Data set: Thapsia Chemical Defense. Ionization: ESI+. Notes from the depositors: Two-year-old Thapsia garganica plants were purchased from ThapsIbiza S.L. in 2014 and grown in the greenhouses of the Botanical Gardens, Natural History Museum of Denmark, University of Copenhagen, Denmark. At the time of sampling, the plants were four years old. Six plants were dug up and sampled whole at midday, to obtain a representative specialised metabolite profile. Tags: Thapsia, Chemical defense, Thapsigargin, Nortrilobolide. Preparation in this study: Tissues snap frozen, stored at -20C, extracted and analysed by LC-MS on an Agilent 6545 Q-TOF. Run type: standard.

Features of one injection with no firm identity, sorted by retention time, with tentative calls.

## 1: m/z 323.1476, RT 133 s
55.0179; 1.00 (C3H3O+)
152.0595; 0.36
113.0587; 0.28 (C6H9O2+)
67.0524; 0.27
108.0421; 0.23
251.1255; 0.08
57.0693; 0.07 (C4H9+)
131.0818; 0.05
55.0540; 0.03
113.0861; 0.02
55.0642; 0.02
Assignment: Best ion formula, uncertain: C15H24NaO6+. A better scan would help confirm this.
Chance of each structure for C15H24O6 [M+Na]+: 2-[2-(2-prop-2-enoyloxypropoxy)propoxy]propyl prop-2-enoate, C=CC(=O)OCC(C)OCC(C)OCC(C)OC(=O)C=C 0.19; C=CC(=O)OC(C)COCC(C)OCC(C)OC(=O)C=C 0.03; C=CC(=O)OCCOCC(C)(C)COCCOC(=O)C=C 0.03; not listed 0.75

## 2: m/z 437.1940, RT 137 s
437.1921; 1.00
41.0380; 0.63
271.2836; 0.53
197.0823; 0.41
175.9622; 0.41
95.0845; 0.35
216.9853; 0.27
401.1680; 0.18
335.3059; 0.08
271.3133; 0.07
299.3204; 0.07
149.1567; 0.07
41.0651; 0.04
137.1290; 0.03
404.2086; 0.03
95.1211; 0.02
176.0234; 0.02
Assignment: Best ion formula, uncertain: C24H30NaO6+. A better scan would help confirm this.

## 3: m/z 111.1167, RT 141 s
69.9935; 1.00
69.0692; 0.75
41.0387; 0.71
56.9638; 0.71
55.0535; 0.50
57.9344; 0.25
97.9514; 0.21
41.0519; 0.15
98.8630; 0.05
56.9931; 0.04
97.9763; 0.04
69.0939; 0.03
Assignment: Ion formula C8H15+; adduct and structure open. Some main peaks are unassigned, so the spectrum may be mixed.

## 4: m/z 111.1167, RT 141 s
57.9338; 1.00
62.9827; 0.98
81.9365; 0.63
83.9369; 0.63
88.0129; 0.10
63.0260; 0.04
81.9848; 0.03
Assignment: Best ion formula, uncertain: C8H15+. Some main peaks are unassigned, so the spectrum may be mixed.

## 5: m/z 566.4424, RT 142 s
321.2062; 1.00 (C19H29O4+)
265.1432; 0.35 (C15H21O4+)
99.0435; 0.32 (C5H7O2+)
128.0464; 0.25
209.0801; 0.16 (C11H13O4+)
221.1168; 0.08 (C13H17O3+)
247.1327; 0.08 (C15H19O3+)
237.1469; 0.07 (C14H21O3+)
85.0277; 0.06 (C4H5O2+)
88.0752; 0.05 (C4H10NO+)
57.0692; 0.05 (C4H9+)
127.0394; 0.04 (C6H7O3+)
256.2620; 0.04 (C16H34NO+)
70.0652; 0.04
104.0705; 0.04
137.0956; 0.03
165.1636; 0.03
165.0544; 0.03
109.1009; 0.03
69.0696; 0.03
322.2106; 0.03
290.2680; 0.03
Assignment: Best ion formula, uncertain: C33H60NO6+. A better scan would help confirm this.

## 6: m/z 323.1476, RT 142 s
55.0174; 1.00 (C3H3O+)
175.0922; 0.37
235.8833; 0.36
67.0523; 0.19
320.0554; 0.19
91.0520; 0.11
55.0451; 0.04
175.1417; 0.02
Assignment: Best ion formula, uncertain: C15H24NaO6+. A better scan would help confirm this.
Chance of each structure for C15H24O6 [M+Na]+: 2-[2-(2-prop-2-enoyloxypropoxy)propoxy]propyl prop-2-enoate, C=CC(=O)OCC(C)OCC(C)OCC(C)OC(=O)C=C 0.22; C=CC(=O)OC(C)COCC(C)OCC(C)OC(=O)C=C 0.04; C=CC(=O)OCCOCC(C)(C)COCCOC(=O)C=C 0.03; not listed 0.71

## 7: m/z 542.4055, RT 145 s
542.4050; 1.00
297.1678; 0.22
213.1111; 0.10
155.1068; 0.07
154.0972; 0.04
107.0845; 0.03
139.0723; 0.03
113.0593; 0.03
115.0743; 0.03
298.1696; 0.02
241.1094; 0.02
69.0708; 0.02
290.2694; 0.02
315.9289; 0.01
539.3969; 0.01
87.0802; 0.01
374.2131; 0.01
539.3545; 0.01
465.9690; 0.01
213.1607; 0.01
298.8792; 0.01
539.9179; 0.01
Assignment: Small ions: 155.1068 C9H15O2+, 69.0708 C5H9+. Formula candidates: C30H56NO7+ (72% of fragment height).

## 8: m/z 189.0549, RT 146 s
127.0060; 1.00
127.0529; 0.92 (C10H7+)
41.0393; 0.60 (C3H5+)
55.0182; 0.60 (C3H3O+)
116.9490; 0.28
69.0689; 0.28
103.9563; 0.14
127.1127; 0.05
117.0054; 0.04
55.0567; 0.02
127.1244; 0.02
116.9795; 0.02
Assignment: Best ion formula, uncertain: C11H9O3+.
Chance of each structure for C11H8O3 [M+H]+: 6-Hydroxy-2-naphthoic acid, O=C(O)c1ccc2cc(O)ccc2c1 0.13; not listed 0.87

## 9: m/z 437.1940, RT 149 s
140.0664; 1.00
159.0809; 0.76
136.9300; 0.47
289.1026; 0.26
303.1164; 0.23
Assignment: Best ion formula, uncertain: C24H30NaO6+. A better scan would help confirm this.

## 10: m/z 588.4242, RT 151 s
343.1874; 1.00 (C19H28NaO4+)
420.2365; 0.74 (C21H35NNaO6+)
588.4233; 0.57 (C33H59NNaO6+ precursor)
272.2568; 0.09 (C16H34NO2+)
419.2289; 0.09
544.3965; 0.08
344.1901; 0.07
364.1724; 0.06 (C17H27NNaO6+)
319.2412; 0.05 (C24H31+)
543.3853; 0.05
317.1731; 0.03
332.1482; 0.03
287.1224; 0.03
343.2562; 0.02
421.2366; 0.02
540.4011; 0.02
Assignment: Best ion formula, uncertain: C33H59NNaO6+. This ion alone may not settle the call.

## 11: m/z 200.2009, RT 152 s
43.0536; 1.00 (C3H7+)
200.2007; 0.78 (C12H26NO+ precursor)
88.0746; 0.59 (C4H10NO+)
57.0694; 0.56 (C4H9+)
41.0377; 0.43 (C3H5+)
74.0593; 0.20 (C3H8NO+)
71.0856; 0.14 (C5H11+)
102.0908; 0.11 (C5H12NO+)
116.1076; 0.09 (C6H14NO+)
71.0489; 0.08 (C4H7O+)
67.0532; 0.07 (C5H7+)
144.1358; 0.06
117.0006; 0.05
83.0836; 0.05
154.1579; 0.05 (C10H20N+)
55.0529; 0.04 (C4H7+)
85.0638; 0.04
57.0326; 0.04
69.0685; 0.03
182.1895; 0.03
100.0746; 0.03
81.0685; 0.03
Assignment: [M+H]+ of C12H25NO; a weak lead is Dodecanamide, CCCCCCCCCCCC(N)=O or something close to it.
Chance of each structure for C12H25NO [M+H]+: Dodecanamide, CCCCCCCCCCCC(N)=O 0.60; not listed 0.40

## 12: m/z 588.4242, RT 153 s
343.1880; 1.00 (C19H28NaO4+)
420.2352; 0.62 (C21H35NNaO6+)
588.4217; 0.49 (C33H59NNaO6+ precursor)
544.3934; 0.19 (C31H55NNaO5+)
268.2189; 0.07
364.1659; 0.06
543.3866; 0.06
344.1861; 0.06
406.8250; 0.05
273.2580; 0.05 (C20H33+)
287.1237; 0.04
315.0284; 0.04
242.2480; 0.03
420.3124; 0.03
343.2567; 0.03
521.1331; 0.03
422.0467; 0.03
266.2079; 0.03
318.2410; 0.02
421.3806; 0.02
180.0637; 0.02
271.2826; 0.02
Assignment: Best ion formula, uncertain: C33H59NNaO6+. This ion alone may not settle the call.

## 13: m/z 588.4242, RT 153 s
287.1252; 1.00
364.1726; 0.42 (C17H27NNaO6+)
343.1880; 0.35 (C19H28NaO4+)
420.2360; 0.32 (C21H35NNaO6+)
332.1418; 0.19
215.1020; 0.18
274.1151; 0.18 (C14H19NaO4+•)
487.3247; 0.15 (C27H46NNaO5+•)
88.0755; 0.13 (C4H10NO+)
544.3943; 0.12
421.2358; 0.11
363.1631; 0.11 (C17H26NNaO6+•)
236.1923; 0.10
488.3331; 0.10 (C27H47NNaO5+)
98.0197; 0.08
242.2454; 0.08 (C15H32NO+)
250.2161; 0.08 (C16H28NO+)
268.2219; 0.07
269.2211; 0.07
419.2315; 0.07
343.3623; 0.07
273.1059; 0.06
Assignment: Best ion formula, uncertain: C33H59NNaO6+. This ion alone may not settle the call.

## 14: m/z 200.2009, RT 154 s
200.2008; 1.00 (C12H26NO+ precursor)
57.0697; 0.97 (C4H9+)
43.0539; 0.96 (C3H7+)
88.0753; 0.59 (C4H10NO+)
102.0909; 0.42 (C5H12NO+)
74.0597; 0.31 (C3H8NO+)
71.0854; 0.20 (C5H11+)
55.0538; 0.19 (C4H7+)
41.0379; 0.15 (C3H5+)
69.0696; 0.14 (C5H9+)
116.1067; 0.10 (C6H14NO+)
44.0127; 0.08 (CH2NO+)
100.0763; 0.07 (C5H10NO+)
67.0540; 0.06 (C5H7+)
95.0862; 0.05 (C7H11+)
130.1222; 0.04 (C7H16NO+)
72.0447; 0.04 (C3H6NO+)
43.0184; 0.03
71.0482; 0.03
55.0167; 0.03
57.0332; 0.03
85.0650; 0.03
Assignment: [M+H]+ of C12H25NO; a weak lead is Dodecanamide, CCCCCCCCCCCC(N)=O or something close to it.
Chance of each structure for C12H25NO [M+H]+: Dodecanamide, CCCCCCCCCCCC(N)=O 0.61; not listed 0.39

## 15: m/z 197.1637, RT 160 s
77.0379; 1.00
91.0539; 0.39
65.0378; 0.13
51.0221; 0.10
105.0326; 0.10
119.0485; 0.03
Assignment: Unknown.

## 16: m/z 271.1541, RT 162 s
113.0597; 1.00 (C6H9O2+)
141.0909; 0.17 (C8H13O2+)
55.0173; 0.16 (C3H3O+)
69.0695; 0.05 (C5H9+)
113.1128; 0.04
Assignment: Likely formula C14H22O5 ([M+H]+, ion C14H23O5+).

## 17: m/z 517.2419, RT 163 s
249.0883; 1.00 (C15H14NaO2+)
111.0413; 0.85 (C4H8NaO2+)
157.1009; 0.61 (C12H13+)
179.0827; 0.48
83.0094; 0.41 (C2H4NaO2+)
327.1562; 0.14
267.0977; 0.08 (C15H16NaO3+)
111.0047; 0.08 (C3H4NaO3+)
355.1519; 0.07 (C19H24NaO5+)
250.0914; 0.04
111.0954; 0.03
142.0767; 0.03
249.1692; 0.03
239.1041; 0.03
180.0858; 0.02
415.1722; 0.02
157.1625; 0.02
Assignment: Likely formula C26H38O9 ([M+Na]+, ion C26H38NaO9+). This ion alone may not settle the call.

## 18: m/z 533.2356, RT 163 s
195.0773; 1.00 (C12H12NaO+)
111.0404; 0.15 (C4H8NaO2+)
255.0985; 0.11 (C14H16NaO3+)
283.1300; 0.07
371.1454; 0.06 (C19H24NaO6+)
343.1516; 0.05
83.0097; 0.04 (C2H4NaO2+)
173.0958; 0.04
111.0036; 0.03
195.1466; 0.03
227.1021; 0.03
196.0796; 0.02
343.1296; 0.02
Assignment: Ion formula C26H38NaO10+; adduct and structure open. A better scan would help confirm this.

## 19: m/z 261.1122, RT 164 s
173.0959; 1.00 (C12H13O+)
172.0893; 0.29
261.1119; 0.27 (C15H17O4+ precursor)
215.1078; 0.20
175.1114; 0.12 (C12H15O+)
90.9763; 0.11
187.1110; 0.07 (C13H15O+)
155.0841; 0.05 (C12H11+)
173.1665; 0.05
171.0794; 0.04 (C12H11O+)
173.1770; 0.03
174.0963; 0.03
145.1370; 0.03
Assignment: Likely formula C15H16O4 ([M+H]+, ion C15H17O4+). A better scan would help confirm this.

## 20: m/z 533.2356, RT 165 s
195.0772; 1.00 (C12H12NaO+)
343.1506; 0.56
371.1464; 0.35 (C19H24NaO6+)
343.1294; 0.20
431.1696; 0.19
283.1288; 0.18 (C16H20NaO3+)
255.1004; 0.17
283.1084; 0.16
111.0412; 0.14 (C4H8NaO2+)
371.1222; 0.09
111.0045; 0.09 (C3H4NaO3+)
83.0097; 0.07 (C2H4NaO2+)
283.0731; 0.06
194.0692; 0.05
265.0604; 0.05
196.0791; 0.05
195.1311; 0.04
195.0557; 0.04
173.0950; 0.03
344.1584; 0.03
126.9784; 0.03
229.0337; 0.03
Assignment: Best ion formula, uncertain: C26H38NaO10+. A better scan would help confirm this.

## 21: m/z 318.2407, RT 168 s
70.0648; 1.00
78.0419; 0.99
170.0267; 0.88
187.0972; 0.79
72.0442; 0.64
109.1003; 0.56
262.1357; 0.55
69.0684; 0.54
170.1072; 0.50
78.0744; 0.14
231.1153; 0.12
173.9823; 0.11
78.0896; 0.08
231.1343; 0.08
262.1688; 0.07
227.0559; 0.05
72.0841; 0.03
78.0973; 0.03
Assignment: Small ions: 72.0442 C3H6NO+, 70.0648 C4H8N+.

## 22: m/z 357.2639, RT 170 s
357.2616; 1.00 (C20H37O5+ precursor)
205.1947; 0.92 (C15H25+)
95.0849; 0.85 (C7H11+)
97.1005; 0.66 (C7H13+)
121.1003; 0.60 (C9H13+)
109.1006; 0.55 (C8H13+)
275.0210; 0.48
149.1314; 0.47 (C11H17+)
135.1166; 0.47 (C10H15+)
223.2048; 0.43 (C15H27O+)
67.0537; 0.39 (C5H7+)
123.1143; 0.38
83.0850; 0.34 (C6H11+)
69.0698; 0.34 (C5H9+)
57.0325; 0.33 (C3H5O+)
269.2121; 0.31 (C16H29O3+)
163.1464; 0.30
57.0692; 0.29 (C4H9+)
81.0687; 0.27 (C6H9+)
283.2264; 0.26 (C17H31O3+)
71.0845; 0.22 (C5H11+)
90.9745; 0.22
Assignment: Best ion formula, uncertain: C20H37O5+. A better scan would help confirm this.
